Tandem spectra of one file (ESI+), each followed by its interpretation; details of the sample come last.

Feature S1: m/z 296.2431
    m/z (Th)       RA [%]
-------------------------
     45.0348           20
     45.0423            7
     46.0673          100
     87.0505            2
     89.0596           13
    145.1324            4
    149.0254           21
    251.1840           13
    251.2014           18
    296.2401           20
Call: Losses from the precursor: C2H7N to 251.1840. Low-mass fragments fit 89.0596 C4H9O2+, 45.0348 C2H5O+. Eluted at 227 s.

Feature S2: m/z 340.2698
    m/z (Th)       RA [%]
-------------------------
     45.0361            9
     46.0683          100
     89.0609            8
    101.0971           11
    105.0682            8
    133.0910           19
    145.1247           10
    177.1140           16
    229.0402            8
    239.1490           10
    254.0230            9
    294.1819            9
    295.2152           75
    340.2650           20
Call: Low-mass fragments fit 89.0609 C4H9O2+. Eluted at 228 s.

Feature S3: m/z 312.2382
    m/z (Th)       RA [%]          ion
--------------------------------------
     45.0368           49
     55.0564            4
     57.0720            7
     73.0653            3
     89.0608          100 C4H9O2+ from *CCOCCO
    101.0970           19 C6H13O+ from *CCOCCCC
    133.0859           39 C6H13O3+ from *CCOCCOCCO
    145.1217           18 C8H17O2+ from *CCOCCOCCCC
    151.0984            3
    177.1098           10
    189.1491            5
    239.1510           11 C10H23O6+ from *OCCOCCOCCOCCOCCO
    251.1861            6 C12H27O5+ from *OCCOCCOCCOCCOCCCC
    295.2126           52 C14H31O6+ (loss of NH3)
Call: Likely 2-[2-[2-[2-(2-butoxyethoxy)ethoxy]ethoxy]ethoxy]ethanol, CCCCOCCOCCOCCOCCOCCO (C14H30O6, [M+NH4]+). Estimated probability 0.72. Eluted at 228 s.
Ranked candidates for C14H30O6 [M+NH4]+: 0.72 2-[2-[2-[2-(2-butoxyethoxy)ethoxy]ethoxy]ethoxy]ethanol, CCCCOCCOCCOCCOCCOCCO; 0.28 not listed

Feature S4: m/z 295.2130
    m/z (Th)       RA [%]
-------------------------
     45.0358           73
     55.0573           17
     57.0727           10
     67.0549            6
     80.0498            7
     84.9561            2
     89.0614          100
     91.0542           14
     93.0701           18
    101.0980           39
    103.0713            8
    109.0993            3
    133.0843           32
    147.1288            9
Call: Composition C14H31O6+; not identified further. This scan alone may not settle the call. Much of the strong signal is not assigned to this ion. Eluted at 229 s.

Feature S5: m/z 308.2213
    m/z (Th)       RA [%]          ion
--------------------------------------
     79.0570           65
     81.0708           34      C6H9+
     91.0548          100      C7H7+
     93.0709           68      C7H9+
     95.0865           67     C7H11+
     97.0653           40     C6H9O+
    105.0704           40      C8H9+
    109.1003           59     C8H13+
    119.0842           53
    131.0871           39    C10H11+
    133.1004           32    C10H13+
    213.1634           32 C16H21+ (loss of C2H9NO3)
    273.1810           83
    291.1944           85 C18H27O3+ (loss of NH3)
Call: Ion formula probably C18H30NO3+. Estimated probability 0.63. Eluted at 231 s.

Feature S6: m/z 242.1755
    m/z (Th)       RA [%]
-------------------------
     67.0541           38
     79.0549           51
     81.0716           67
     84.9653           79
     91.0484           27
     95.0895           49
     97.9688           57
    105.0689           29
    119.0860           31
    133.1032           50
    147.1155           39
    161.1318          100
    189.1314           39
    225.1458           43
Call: Composition C13H24NO3+; not identified further. Eluted at 234 s.

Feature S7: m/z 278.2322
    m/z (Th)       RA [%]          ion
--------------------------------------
     43.0584            2
     45.0379            4
     56.9672            4
     74.0638            6
     88.0774           34   C4H10NO+
    114.9793            4
    118.0890            6
    132.1036           14  C6H14NO2+
    136.9213            6
    149.0261            7
    186.1868           74 C11H24NO+ (loss of C3H8O3)
    230.2067            3
    230.2188           11
    278.2329          100  precursor
Call: C14H32NO4+; most likely C14H31NO4 as [M+H]+. No structure assigned. Class: Organonitrogen compounds. This scan alone may not settle the call. Estimated probability 0.85. Eluted at 234 s.
Ranked candidates for C14H31NO4 [M+H]+: 0.15 CCCCCCCC[N+]([O-])(CCO)CCOCCO (in silico); 0.03 3-[2,3-dihydroxypropyl(octyl)amino]propane-1,2-diol, CCCCCCCCN(CC(O)CO)CC(O)CO; 0.82 not listed

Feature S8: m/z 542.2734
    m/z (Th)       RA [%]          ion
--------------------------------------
    169.0993           20
    215.1096           49
    229.1239          100  C15H17O2+
    243.1031           56  C15H15O3+
    261.1114           54  C15H17O4+
    299.1312           29  C18H19O4+
    407.1950           30
    425.2064           26
    443.2132           23
    443.2221           19 C29H31O4+ (loss of CH9NO4)
    471.2157           72 C30H31O5+ (loss of H9NO3)
    489.2263           60 C30H33O6+ (loss of 2 H2O + NH3)
    507.2294           34
    507.2496           22
Call: Ion formula probably C30H40NO8+. This scan alone may not settle the call. Estimated probability 0.71. Eluted at 236 s.

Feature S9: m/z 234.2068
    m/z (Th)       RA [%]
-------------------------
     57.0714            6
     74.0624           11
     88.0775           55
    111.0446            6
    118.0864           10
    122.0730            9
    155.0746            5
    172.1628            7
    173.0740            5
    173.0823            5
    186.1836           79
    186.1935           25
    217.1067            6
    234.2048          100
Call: Low-mass fragments fit 118.0864 C5H12NO2+, 57.0714 C4H9+. Eluted at 238 s.

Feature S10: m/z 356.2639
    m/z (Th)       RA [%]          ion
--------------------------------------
     45.0377           29
     46.0702           11
     73.0303           14
     89.0599           88    C4H9O2+
     99.0461           12
    101.0974            9    C6H13O+
    133.0864           35   C6H13O3+
    145.1190           28
    177.1140           29   C8H17O4+
    213.1344           27
    249.1858           20
    283.1731           14
    283.1869           18
    339.2363          100 C16H35O7+ (loss of NH3)
Call: [M+NH4]+ of C16H34O7; best candidate, uncertain: CCCCOCCOCCOCCOCCOCCOCCO. Class: Organooxygen compounds. This scan alone may not settle the call. Estimated probability 0.63. Eluted at 238 s.
Ranked candidates for C16H34O7 [M+NH4]+: 0.63 CCCCOCCOCCOCCOCCOCCOCCO; 0.03 CC(C)COCCOCCOCCOCCOCCOCCO; 0.34 not listed

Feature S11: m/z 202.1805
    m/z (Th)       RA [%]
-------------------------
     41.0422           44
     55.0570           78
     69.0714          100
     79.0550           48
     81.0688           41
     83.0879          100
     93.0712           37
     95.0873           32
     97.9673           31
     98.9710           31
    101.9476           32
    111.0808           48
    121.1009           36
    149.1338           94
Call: C11H24NO2+; most likely C11H23NO2 as [M+H]+. No structure assigned. Eluted at 240 s.

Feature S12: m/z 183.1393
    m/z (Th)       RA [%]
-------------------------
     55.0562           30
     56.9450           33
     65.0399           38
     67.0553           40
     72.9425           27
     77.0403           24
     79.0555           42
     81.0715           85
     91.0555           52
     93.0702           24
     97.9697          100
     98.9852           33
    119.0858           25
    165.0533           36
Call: Ion formula probably C11H19O2+. This ion alone may not settle the call. Much of the strong signal is not assigned to this ion. Eluted at 241 s.

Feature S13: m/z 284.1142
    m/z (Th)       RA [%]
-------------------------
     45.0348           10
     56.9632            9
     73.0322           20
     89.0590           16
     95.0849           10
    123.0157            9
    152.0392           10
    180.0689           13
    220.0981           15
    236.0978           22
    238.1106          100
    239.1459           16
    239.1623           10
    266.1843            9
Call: Losses from the precursor: CH2O2 to 238.1106, CH2O2 + H2O to 220.0981. Low-mass fragments fit 89.0590 C4H9O2+, 45.0348 C2H5O+. Possible markers: 89.0590 (polyethylene glycol unit). Eluted at 242 s.

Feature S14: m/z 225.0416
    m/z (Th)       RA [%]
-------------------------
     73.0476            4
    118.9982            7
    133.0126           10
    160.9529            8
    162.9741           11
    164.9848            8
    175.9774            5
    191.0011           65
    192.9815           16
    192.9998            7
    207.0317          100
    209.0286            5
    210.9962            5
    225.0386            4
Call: Reads as siloxane background ion. Estimated probability 0.95. Eluted at 246 s.

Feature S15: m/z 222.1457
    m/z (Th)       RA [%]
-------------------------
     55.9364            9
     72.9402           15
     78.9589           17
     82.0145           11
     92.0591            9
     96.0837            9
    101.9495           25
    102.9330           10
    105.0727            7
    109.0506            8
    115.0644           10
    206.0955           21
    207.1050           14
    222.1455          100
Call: Composition C11H21NNaO2+; not identified further. This ion alone may not settle the call. Eluted at 246 s.

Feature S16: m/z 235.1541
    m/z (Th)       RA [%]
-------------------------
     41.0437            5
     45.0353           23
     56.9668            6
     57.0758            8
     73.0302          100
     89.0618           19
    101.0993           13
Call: Composition C11H23O5+; not identified further. This ion alone may not settle the call. Much of the strong signal is not assigned to this ion. Eluted at 248 s.

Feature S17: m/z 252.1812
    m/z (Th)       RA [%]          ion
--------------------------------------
     41.0414            3
     45.0370           30
     46.0695            4
     55.0568            4
     57.0738            7
     73.0299          100    C3H5O2+
     89.0608           35    C4H9O2+
    101.0971           13    C6H13O+
    133.0861           12   C6H13O3+
    145.1242            6   C8H17O2+
    151.0978           14   C6H15O4+
    161.0797            3
    207.1593           14 C10H23O4+ (loss of CH3NO)
    235.1618           10
Call: Tentatively 2-[2-(2-butoxyethoxy)ethoxy]ethyl formate, CCCCOCCOCCOCCOC=O or a related isomer (C11H22O5, [M+NH4]+). Class: Carboxylic acids and derivatives. Estimated probability 0.52. Eluted at 249 s.
Ranked candidates for C11H22O5 [M+NH4]+: 0.42 2-[2-(2-butoxyethoxy)ethoxy]ethyl formate, CCCCOCCOCCOCCOC=O; 0.58 not listed

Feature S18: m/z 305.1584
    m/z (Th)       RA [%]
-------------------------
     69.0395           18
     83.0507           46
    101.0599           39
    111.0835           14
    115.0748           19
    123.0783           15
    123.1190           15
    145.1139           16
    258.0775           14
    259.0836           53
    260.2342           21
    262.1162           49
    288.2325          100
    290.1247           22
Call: Low-mass fragments fit 83.0507 C5H7O+. Eluted at 252 s.

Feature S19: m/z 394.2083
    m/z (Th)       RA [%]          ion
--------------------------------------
     59.0498           16     C3H7O+
     69.0351           98     C4H5O+
     87.0447           44    C4H7O2+
    101.0588          100    C5H9O2+
    102.9522            5
    119.0656           11
    155.0661           62
    173.0794           14
    187.0945           57
    205.1048           11
    259.1166            8  C12H19O6+
    394.2115           42  precursor
Call: Ion formula probably C17H32NO9+. Estimated probability 0.57. Eluted at 252 s.
Ranked candidates for C17H28O9 [M+NH4]+: 0.13 COC(=O)CC(C)OC(=O)CC(C)OC(=O)CC(C)OC(=O)CC(C)O (in silico); 0.87 not listed

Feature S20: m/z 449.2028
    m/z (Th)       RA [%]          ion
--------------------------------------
     69.0346          100     C4H5O+
     81.0704           14      C6H9+
     87.0456           65    C4H7O2+
    137.0927           10
    137.1398            5
    155.0687           83
    155.0805           11
    173.0828           47   C8H13O4+
    191.0879            6    C15H11+
    195.0710           25
    241.1104           14
    259.1115           14
    277.1277           15  C12H21O7+
    321.0328            8
Call: Likely CC(O)CC(=O)OC(C)CC(=O)OC(C)CC(=O)OC(C)CC(=O)OC(C)CC(=O)O (C20H32O11, [M+H]+). Class: Carboxylic acids and derivatives. Estimated probability 0.73. Eluted at 253 s.
Ranked candidates for C20H32O11 [M+H]+: 0.73 CC(O)CC(=O)OC(C)CC(=O)OC(C)CC(=O)OC(C)CC(=O)OC(C)CC(=O)O; 0.27 not listed

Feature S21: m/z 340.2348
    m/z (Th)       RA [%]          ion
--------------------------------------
     45.0363           44
     57.0724           10
     73.0298           69    C3H5O2+
     89.0607           74    C4H9O2+
    101.0949           30    C6H13O+
    133.0840            9
    135.1019            6   C6H15O3+
    145.1220           56   C8H17O2+
    177.1123           13   C8H17O4+
    189.1508            7  C10H21O3+
    239.1476           38  C10H23O6+
    251.1877            9 C12H27O5+ (loss of C3H7NO2)
    295.2086          100
    340.2397           10
Call: C15H34NO7+; most likely C15H30O7 as [M+NH4]+. No structure assigned. Estimated probability 0.92. Eluted at 255 s.
Ranked candidates for C15H30O7 [M+NH4]+: 0.23 CCCCOCCOCCOCCOCCOCCOC=O (in silico); 0.77 not listed

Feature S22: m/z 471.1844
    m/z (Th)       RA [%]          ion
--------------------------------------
    195.0628           10 C8H12NaO4+
    213.0739            5 C8H14NaO5+
    247.1601            1
    281.1026           25
    299.1126           17
    367.1351           17 C16H24NaO8+
    385.1365            3
    471.1820          100  precursor
Call: Likely CC(O)CC(=O)OC(C)CC(=O)OC(C)CC(=O)OC(C)CC(=O)OC(C)CC(=O)O (C20H32O11, [M+Na]+). Estimated probability 0.77. Eluted at 255 s.
Ranked candidates for C20H32O11 [M+Na]+: 0.77 CC(O)CC(=O)OC(C)CC(=O)OC(C)CC(=O)OC(C)CC(=O)OC(C)CC(=O)O; 0.23 not listed

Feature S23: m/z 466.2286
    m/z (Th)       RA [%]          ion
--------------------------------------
     69.0355          100
     87.0454           32    C4H7O2+
    105.0548            4    C4H9O3+
    137.1318            4    C10H17+
    155.0697           84   C8H11O3+
    173.0793           35
    191.0907           20   C8H15O5+
    241.1067           27  C12H17O5+
    259.1196           45  C12H19O6+
    277.1296           35  C12H21O7+
    345.1552           27  C16H25O8+
    363.1653           26  C16H27O9+
    449.1951           33
    449.2188           15
Call: Composition C20H36NO11+; not identified further. Estimated probability 1.00. Eluted at 256 s.

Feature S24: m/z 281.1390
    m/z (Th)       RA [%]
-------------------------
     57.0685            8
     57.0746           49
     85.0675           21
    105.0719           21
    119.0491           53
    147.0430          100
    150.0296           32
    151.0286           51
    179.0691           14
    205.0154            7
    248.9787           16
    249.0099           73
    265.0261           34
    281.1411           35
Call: Ion formula probably C15H21O5+. Much of the strong signal is not assigned to this ion. Eluted at 257 s.

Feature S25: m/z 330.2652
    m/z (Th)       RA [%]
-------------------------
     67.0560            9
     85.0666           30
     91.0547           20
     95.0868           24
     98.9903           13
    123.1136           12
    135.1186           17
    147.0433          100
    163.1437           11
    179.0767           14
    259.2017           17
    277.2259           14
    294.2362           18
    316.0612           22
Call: Ion formula probably C18H36NO4+. Eluted at 257 s.

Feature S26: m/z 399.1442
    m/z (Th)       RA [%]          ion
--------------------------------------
    137.0594           40    C8H9O2+
    215.0738           20
    246.0643           22
    247.0746           40  C17H11O2+
    257.0561           21
    261.0929           48  C18H13O2+
    264.0799           38
    274.0606           48
    279.1082           49
    289.0836           70
    306.0891           30
    307.0964           92 C19H15O4+ (loss of C3H8O3)
    321.1157          100 C20H17O4+ (loss of C2H6O3)
    339.1240           62 C20H19O5+ (loss of C2H4O2)
Call: Tentatively COc1cc(C2Oc3c(OC)cc(C=CC=O)cc3C2COC(C)=O)ccc1O or a related isomer (C22H22O7, [M+H]+). Estimated probability 0.52. Eluted at 261 s.
Ranked candidates for C22H22O7 [M+H]+: 0.38 COc1cc(C2Oc3c(OC)cc(C=CC=O)cc3C2COC(C)=O)ccc1O; 0.62 not listed

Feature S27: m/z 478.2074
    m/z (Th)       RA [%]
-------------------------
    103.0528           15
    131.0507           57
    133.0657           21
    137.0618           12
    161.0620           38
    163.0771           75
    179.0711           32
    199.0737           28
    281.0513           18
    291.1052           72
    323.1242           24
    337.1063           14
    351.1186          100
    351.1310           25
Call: Composition C24H32NO9+; not identified further. Eluted at 264 s.

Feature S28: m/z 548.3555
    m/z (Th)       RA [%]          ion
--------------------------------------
    110.0705           12    C5H8N3+
    164.1214            9
    237.1386           11  C16H17N2+
    301.1027           12
    302.1058            5
    332.2099            7 C17H26N5O2+
    336.2050           11 C16H26N5O3+
    350.2073            4 C18H28N3O4+
    421.2942            6
    435.2787            6 C26H35N4O2+
    449.2820           14
    520.3509            6
    520.3653            8 C26H46N7O4+ (loss of CO)
    548.3572          100  precursor
Call: C27H46N7O5+; most likely C27H45N7O5 as [M+H]+. No structure assigned. This scan alone may not settle the call. Estimated probability 0.74. Eluted at 264 s.

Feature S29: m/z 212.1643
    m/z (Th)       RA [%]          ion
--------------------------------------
     41.0435           41
     55.0560           72
     67.0553           65      C5H7+
     69.0705           63      C5H9+
     79.0553           53      C6H7+
     81.0712           71      C6H9+
     83.0865           54     C6H11+
     91.0560           55      C7H7+
     93.0693           63      C7H9+
    107.0864           58     C8H11+
    121.1031           39
    149.1329           56 C11H17+ (loss of CH5NO2)
    166.1577          100
    167.1405           51
Call: Composition C12H22NO2+; not identified further. Estimated probability 0.99. Eluted at 265 s.
Ranked candidates for C12H21NO2 [M+H]+: 0.13 O=C1CCCCCCCCCCNC1=O (in silico); 0.10 azacyclotridecane-2,13-dione, O=C1CCCCCCCCCCC(=O)N1; 0.77 not listed

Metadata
Source given for the study: unidentified soil organisms
MS platform: TripleTOF 5600
Study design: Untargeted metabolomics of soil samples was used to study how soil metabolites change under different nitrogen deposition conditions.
Material: soil
Method: positive mode, TripleTOF 5600
Study: Nitrogen deposition soil samples
